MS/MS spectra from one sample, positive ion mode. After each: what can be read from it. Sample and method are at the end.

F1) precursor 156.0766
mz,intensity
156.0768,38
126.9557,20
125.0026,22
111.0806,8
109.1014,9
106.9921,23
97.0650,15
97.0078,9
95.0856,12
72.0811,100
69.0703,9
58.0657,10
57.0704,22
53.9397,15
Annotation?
Small ions: 111.0806 C7H11O+, 97.0650 C6H9O+, 95.0856 C7H11+, 72.0811 C4H10N+, 58.0657 C3H8N+, 57.0704 C4H9+. Formula: undetermined. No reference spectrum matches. Retention 185 s.

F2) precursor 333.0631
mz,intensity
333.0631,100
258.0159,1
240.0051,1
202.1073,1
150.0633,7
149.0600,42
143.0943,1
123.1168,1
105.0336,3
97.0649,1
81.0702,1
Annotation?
[M+Na]+ of C12H14N4O4S, probably Sulfadimethoxine, COc1cc(NS(=O)(=O)c2ccc(N)cc2)nc(OC)n1. Class: Benzene and substituted derivatives. This ion alone may not settle the call. Confidence 0.74. Retention 184 s.
Peak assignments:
m/z 333.0631 C12H14N4NaO4S+ (precursor)
m/z 149.0600 C9H9O2+
m/z 105.0336 C7H5O+

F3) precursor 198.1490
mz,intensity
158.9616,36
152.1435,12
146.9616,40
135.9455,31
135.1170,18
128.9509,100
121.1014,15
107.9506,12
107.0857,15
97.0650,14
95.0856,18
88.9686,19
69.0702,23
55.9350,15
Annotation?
Ion formula probably C11H20NO2+. Much of the strong signal is not assigned to this ion. Retention 184 s.

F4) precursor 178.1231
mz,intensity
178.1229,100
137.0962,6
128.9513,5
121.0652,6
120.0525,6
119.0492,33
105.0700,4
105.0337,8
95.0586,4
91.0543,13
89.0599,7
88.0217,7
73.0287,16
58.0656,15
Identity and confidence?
Ion formula C11H16NO+; adduct and structure open. A better scan would help confirm this. Confidence 0.93. Retention 184 s.
Peak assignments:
m/z 178.1229 C11H16NO+ (precursor)
m/z 137.0962 C9H13O+ (loss of C2H3N)
m/z 121.0652 C8H9O+ (loss of C3H7N)
m/z 119.0492 C8H7O+ (loss of C3H9N)
m/z 105.0700 C8H9+ (loss of C3H7NO)
m/z 105.0337 C7H5O+ (loss of C4H11N)
m/z 91.0543 C7H7+ (loss of C4H9NO)
m/z 58.0656 C3H8N+
Possible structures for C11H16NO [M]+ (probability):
trimethyl(phenacyl)azanium, C[N+](C)(C)CC(=O)c1ccccc1 (44%)
none of these (56%)

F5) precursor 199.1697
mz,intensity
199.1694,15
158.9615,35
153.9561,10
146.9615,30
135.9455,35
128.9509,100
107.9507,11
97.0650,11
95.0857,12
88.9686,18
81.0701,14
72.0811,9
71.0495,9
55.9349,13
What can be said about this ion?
Ion C12H23O2+, likely [M+H]+ of C12H22O2; structure open. Much of the strong signal is not assigned to this ion. Retention 182 s.

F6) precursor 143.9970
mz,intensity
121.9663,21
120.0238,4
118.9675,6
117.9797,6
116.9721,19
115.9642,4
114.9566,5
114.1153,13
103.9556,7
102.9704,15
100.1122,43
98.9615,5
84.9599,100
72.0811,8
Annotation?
Reads as inorganic or metal-containing ion. A better scan would help confirm this. Confidence 0.78. Retention 182 s.

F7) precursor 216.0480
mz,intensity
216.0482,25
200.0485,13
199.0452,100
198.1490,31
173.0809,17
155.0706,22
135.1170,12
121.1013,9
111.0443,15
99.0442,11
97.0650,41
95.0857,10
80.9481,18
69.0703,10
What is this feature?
Ion C12H10NOS+, likely [M+H]+ of C12H9NOS; structure open. Retention 182 s.

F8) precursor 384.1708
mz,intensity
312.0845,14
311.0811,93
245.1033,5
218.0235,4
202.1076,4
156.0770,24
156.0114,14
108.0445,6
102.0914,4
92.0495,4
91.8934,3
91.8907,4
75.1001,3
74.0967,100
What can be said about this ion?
Small ions: 156.0770 C6H10N3O2+, 108.0445 C6H6NO+, 74.0967 C4H12N+. Candidate ion formulas, none certain: C24H22N3O2+ (59% of fragment height); C16H26N5O4S+ (75% of fragment height). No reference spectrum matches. Retention 190 s.

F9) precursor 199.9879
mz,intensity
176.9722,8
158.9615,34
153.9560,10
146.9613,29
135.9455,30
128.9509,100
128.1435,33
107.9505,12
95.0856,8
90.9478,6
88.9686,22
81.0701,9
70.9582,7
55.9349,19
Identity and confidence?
Reads as inorganic or metal-containing ion. Confidence 0.80. Retention 188 s.

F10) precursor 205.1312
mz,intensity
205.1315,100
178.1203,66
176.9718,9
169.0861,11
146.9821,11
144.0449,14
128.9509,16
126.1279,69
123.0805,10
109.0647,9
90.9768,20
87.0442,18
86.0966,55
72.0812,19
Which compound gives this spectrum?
Ion formula C10H18N2NaO+; adduct and structure open. A better scan would help confirm this. Confidence 0.93. Retention 177 s.
Peak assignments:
m/z 205.1315 C10H18N2NaO+ (precursor)
m/z 178.1203 C9H17NNaO+ (loss of HCN)
m/z 126.1279 C8H16N+ (loss of C2H2NNaO)
m/z 123.0805 C8H11O+ (loss of C2H7N2Na)
m/z 109.0647 C7H9O+ (loss of C3H9N2Na)
m/z 86.0966 C5H12N+
m/z 72.0812 C4H10N+

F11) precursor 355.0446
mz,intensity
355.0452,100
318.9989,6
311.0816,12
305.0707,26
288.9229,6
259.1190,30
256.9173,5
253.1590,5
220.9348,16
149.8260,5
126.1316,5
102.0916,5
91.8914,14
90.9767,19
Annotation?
Ion formula probably C13H16N4O2PS2+. A better scan would help confirm this. Retention 186 s.

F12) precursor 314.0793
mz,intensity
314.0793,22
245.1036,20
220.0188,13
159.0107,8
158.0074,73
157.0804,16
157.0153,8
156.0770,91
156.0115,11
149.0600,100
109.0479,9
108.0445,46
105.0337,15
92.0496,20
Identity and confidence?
Small ions: 156.0770 C6H10N3O2+, 108.0445 C6H6NO+, 92.0496 C6H6N+. Formula: undetermined. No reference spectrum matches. Retention 185 s.

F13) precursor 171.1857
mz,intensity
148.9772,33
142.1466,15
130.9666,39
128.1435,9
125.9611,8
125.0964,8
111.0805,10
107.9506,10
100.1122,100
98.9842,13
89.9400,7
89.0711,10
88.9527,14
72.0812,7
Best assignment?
Ion C10H23N2+, likely [M+H]+ of C10H22N2; structure open. Confidence 0.85. Retention 181 s.
Peak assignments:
m/z 128.1435 C8H18N+ (loss of C2H5N)
m/z 100.1122 C6H14N+ (loss of C4H9N)
m/z 72.0812 C4H10N+ (loss of C6H13N)

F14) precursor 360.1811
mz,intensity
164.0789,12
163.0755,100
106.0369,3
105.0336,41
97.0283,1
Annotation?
Tentatively Di(propylene glycol) dibenzoate, CC(COCC(C)OC(=O)c1ccccc1)OC(=O)c1ccccc1 (C20H22O5, [M+NH4]+). Confidence 0.63. Retention 188 s.
Peak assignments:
m/z 163.0755 C10H11O2+
m/z 105.0336 C7H5O+
Possible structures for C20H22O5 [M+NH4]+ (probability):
Di(propylene glycol) dibenzoate, CC(COCC(C)OC(=O)c1ccccc1)OC(=O)c1ccccc1 (63%)
2-(2-benzoyloxypropoxy)propyl benzoate, CC(COC(=O)c1ccccc1)OCC(C)OC(=O)c1ccccc1 (14%)
2-(1-benzoyloxypropan-2-yloxy)propyl benzoate, CC(COC(=O)c1ccccc1)OC(C)COC(=O)c1ccccc1 (6%)
3-(3-benzoyloxypropoxy)propyl benzoate, O=C(OCCCOCCCOC(=O)c1ccccc1)c1ccccc1 (4%)
none of these (13%)

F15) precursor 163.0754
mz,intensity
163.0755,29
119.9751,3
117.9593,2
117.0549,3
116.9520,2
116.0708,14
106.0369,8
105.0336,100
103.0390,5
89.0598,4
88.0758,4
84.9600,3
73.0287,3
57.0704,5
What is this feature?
Ion formula C10H11O2+; adduct and structure open. A better scan would help confirm this. Confidence 0.95. Retention 189 s.
Peak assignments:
m/z 163.0755 C10H11O2+ (precursor)
m/z 105.0336 C7H5O+ (loss of C3H6O)
Possible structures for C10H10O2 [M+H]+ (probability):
Benzoylacetone, CC(=O)CC(=O)c1ccccc1 (35%)
Allyl benzoate, C=CCOC(=O)c1ccccc1 (16%)
none of these (49%)

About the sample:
Source: Mus musculus
Instrument: Q Exactive
Method: C18 positive mode DDA Q Exactive
Project: Maternal Infant Mouse Antibiotics
Tags: antibiotics, milk
MassIVE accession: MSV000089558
